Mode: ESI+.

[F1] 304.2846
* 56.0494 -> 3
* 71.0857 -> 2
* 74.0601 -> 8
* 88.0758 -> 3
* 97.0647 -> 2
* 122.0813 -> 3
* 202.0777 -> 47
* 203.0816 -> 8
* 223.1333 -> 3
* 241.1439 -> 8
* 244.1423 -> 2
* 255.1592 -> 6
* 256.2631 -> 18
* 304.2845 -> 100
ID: Ion formula probably C17H38NO3+. The call may need more than this one scan. It comes off at 8.8 min.

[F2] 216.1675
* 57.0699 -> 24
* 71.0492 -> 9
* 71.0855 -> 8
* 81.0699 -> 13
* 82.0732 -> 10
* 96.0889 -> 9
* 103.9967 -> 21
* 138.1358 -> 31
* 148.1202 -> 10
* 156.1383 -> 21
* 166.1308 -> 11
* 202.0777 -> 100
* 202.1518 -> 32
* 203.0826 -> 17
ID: The ion is C12H23O3+. What was isolated is the M+1 isotope of that ion. It comes off at 8.8 min.

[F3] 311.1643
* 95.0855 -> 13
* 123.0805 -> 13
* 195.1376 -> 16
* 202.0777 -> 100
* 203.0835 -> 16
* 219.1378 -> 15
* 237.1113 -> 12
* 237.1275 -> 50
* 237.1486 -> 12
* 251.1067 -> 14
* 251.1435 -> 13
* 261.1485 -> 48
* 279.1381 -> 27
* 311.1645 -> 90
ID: Ion formula probably C20H23O3+. It comes off at 9.0 min.
Peak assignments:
311.1645: C20H23O3+ (precursor)
279.1381: C19H19O2+ (loss of CH4O)
261.1485: C16H21O3+ (loss of C4H2)
251.1435: C18H19O+ (loss of C2H4O2)
251.1067: C17H15O2+ (loss of C3H8O)
237.1275: C17H17O+ (loss of C3H6O2)
219.1378: C14H19O2+ (loss of C6H4O)
195.1376: C12H19O2+ (loss of C8H4O)
95.0855: C7H11+

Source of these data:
Listed for the study as a whole: Synechococcus, environmental samples
Acquired on: Orbitrap Exploris 480
Material: DOM extract with low algal extract (5 ug)
Method: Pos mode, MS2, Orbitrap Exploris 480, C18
Dataset: DOM Interlab Ring Trial LCMS - Lab 26
MassIVE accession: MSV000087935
